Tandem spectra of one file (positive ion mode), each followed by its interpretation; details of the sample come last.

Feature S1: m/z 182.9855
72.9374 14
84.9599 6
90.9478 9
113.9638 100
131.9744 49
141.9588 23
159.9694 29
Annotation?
Reads as inorganic or metal-containing ion. RT = 8.4 min

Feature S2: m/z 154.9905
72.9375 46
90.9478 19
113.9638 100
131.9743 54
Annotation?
Reads as inorganic or metal-containing ion. RT = 8.3 min

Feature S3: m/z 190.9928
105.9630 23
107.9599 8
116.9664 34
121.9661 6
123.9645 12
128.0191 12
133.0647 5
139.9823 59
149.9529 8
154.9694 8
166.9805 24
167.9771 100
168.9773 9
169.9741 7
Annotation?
Reads as inorganic or metal-containing ion. RT = 8.1 min

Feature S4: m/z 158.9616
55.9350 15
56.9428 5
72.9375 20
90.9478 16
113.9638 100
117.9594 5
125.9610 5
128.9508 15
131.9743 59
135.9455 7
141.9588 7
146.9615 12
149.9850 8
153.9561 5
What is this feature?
Reads as inorganic or metal-containing ion. RT = 7.9 min

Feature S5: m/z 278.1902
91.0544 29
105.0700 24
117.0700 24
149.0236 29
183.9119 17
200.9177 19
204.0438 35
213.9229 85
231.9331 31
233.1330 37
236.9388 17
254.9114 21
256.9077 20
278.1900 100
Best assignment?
Composition C20H24N+; not identified further. Much of the strong signal is not assigned to this ion. RT = 8.3 min

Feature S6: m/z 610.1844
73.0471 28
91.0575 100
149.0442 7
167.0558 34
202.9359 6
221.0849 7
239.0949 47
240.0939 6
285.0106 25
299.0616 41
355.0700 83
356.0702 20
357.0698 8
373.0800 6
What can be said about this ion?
Reads as siloxane background ion. RT = 8.4 min

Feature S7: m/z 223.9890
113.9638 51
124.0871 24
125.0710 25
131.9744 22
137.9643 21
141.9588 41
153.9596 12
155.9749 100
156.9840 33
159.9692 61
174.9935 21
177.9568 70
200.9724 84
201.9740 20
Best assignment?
Reads as inorganic or metal-containing ion. RT = 8.4 min

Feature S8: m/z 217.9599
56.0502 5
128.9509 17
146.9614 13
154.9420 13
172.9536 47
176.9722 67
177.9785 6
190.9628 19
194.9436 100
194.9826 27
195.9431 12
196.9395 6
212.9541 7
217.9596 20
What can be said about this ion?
Reads as inorganic or metal-containing ion. RT = 8.0 min

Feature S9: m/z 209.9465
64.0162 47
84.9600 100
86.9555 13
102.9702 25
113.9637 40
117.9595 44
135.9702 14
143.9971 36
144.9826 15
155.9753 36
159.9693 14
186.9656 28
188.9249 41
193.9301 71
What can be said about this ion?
Reads as inorganic or metal-containing ion. RT = 7.9 min

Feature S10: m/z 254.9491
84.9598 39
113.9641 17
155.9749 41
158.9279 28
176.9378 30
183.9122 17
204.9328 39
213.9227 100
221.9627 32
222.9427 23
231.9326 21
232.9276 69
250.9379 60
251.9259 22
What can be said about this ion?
Reads as inorganic or metal-containing ion. RT = 7.9 min

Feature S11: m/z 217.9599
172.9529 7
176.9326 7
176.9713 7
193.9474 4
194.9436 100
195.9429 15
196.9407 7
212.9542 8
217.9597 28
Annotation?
Reads as inorganic or metal-containing ion. RT = 8.4 min

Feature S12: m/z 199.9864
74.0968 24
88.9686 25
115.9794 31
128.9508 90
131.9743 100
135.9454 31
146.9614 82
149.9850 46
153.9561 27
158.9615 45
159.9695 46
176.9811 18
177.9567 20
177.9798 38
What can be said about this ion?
Reads as inorganic or metal-containing ion. RT = 8.3 min

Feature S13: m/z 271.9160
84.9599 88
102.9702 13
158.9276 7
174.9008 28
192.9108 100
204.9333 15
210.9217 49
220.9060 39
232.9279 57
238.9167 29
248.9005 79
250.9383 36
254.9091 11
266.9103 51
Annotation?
Reads as inorganic or metal-containing ion. RT = 8.3 min

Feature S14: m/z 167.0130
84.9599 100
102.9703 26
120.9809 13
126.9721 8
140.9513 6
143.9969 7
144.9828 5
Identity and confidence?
Reads as inorganic or metal-containing ion. RT = 8.0 min

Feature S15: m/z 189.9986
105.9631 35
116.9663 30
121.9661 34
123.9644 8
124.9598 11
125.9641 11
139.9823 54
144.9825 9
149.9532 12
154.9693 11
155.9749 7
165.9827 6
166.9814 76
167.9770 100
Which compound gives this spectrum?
Reads as inorganic or metal-containing ion. RT = 8.0 min

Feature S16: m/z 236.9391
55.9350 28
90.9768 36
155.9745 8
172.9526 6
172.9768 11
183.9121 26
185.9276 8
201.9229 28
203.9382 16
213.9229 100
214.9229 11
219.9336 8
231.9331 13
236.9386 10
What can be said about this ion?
Reads as inorganic or metal-containing ion. RT = 8.0 min

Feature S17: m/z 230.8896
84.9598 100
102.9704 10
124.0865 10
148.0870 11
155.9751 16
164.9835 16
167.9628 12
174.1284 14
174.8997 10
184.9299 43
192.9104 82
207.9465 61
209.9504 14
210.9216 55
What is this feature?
Reads as inorganic or metal-containing ion. RT = 8.0 min

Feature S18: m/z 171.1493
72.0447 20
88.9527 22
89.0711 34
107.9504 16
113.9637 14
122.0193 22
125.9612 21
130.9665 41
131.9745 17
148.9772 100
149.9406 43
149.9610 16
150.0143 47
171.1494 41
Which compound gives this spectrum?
Tentative composition C9H19N2O+. This spectrum alone may not be enough to confirm it. Much of the strong signal is not assigned to this ion. RT = 7.9 min

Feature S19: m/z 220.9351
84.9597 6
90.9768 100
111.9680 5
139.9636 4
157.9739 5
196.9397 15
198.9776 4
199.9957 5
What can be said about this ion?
Reads as inorganic or metal-containing ion. RT = 8.3 min

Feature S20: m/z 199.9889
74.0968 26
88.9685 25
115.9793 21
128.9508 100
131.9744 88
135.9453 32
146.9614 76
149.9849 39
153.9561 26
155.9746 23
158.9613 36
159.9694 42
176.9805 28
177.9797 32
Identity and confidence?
Reads as inorganic or metal-containing ion. RT = 8.4 min

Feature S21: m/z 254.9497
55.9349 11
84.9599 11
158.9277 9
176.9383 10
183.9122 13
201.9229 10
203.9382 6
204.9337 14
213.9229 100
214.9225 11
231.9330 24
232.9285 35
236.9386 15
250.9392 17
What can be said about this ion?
Reads as inorganic or metal-containing ion. RT = 8.4 min

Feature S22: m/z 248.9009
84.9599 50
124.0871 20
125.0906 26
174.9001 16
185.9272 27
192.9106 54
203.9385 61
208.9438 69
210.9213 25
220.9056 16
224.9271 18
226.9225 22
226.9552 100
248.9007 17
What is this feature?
Reads as inorganic or metal-containing ion. RT = 8.1 min

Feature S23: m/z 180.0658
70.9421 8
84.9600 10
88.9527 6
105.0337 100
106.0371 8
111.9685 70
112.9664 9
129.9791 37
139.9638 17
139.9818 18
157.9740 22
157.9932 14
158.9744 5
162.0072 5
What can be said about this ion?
Composition C9H10NO3+; not identified further. Much of the strong signal is not assigned to this ion. RT = 8.4 min

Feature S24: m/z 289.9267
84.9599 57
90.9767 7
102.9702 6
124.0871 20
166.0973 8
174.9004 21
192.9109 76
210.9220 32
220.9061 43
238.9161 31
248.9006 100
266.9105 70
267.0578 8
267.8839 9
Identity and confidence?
Reads as inorganic or metal-containing ion. RT = 8.2 min

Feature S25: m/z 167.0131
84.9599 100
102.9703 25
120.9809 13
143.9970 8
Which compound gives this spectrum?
Reads as inorganic or metal-containing ion. RT = 8.3 min

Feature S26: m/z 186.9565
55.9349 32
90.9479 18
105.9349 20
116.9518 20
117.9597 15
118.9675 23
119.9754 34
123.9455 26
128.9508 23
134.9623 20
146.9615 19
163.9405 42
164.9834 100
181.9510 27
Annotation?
Reads as inorganic or metal-containing ion. RT = 8.0 min

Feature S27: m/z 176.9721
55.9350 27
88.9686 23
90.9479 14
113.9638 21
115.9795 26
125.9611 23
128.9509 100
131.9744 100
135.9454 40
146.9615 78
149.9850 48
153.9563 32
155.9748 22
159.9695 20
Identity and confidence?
Reads as inorganic or metal-containing ion. RT = 8.0 min

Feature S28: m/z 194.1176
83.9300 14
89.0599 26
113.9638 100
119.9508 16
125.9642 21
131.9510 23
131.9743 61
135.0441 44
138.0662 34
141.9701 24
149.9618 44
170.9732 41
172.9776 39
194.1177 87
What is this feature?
Tentative composition C11H16NO2+. Much of the strong signal is not assigned to this ion. RT = 8.1 min

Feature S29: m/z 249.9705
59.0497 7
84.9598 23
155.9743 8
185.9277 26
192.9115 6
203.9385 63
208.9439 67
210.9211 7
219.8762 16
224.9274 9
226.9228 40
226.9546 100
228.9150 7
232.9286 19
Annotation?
Reads as inorganic or metal-containing ion. RT = 8.1 min

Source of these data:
Acquired on: Q Exactive
Preparation in this study: C18 reversed-phase UHPLC, Thermo Q Exactive, positive mode LC-MS/MS.
Method: C18 RP UHPLC, positive LC-MS/MS, Q Exactive
Run type: standard
Material: standard mix
Dataset: Kulomo-related molecule 94NPD1
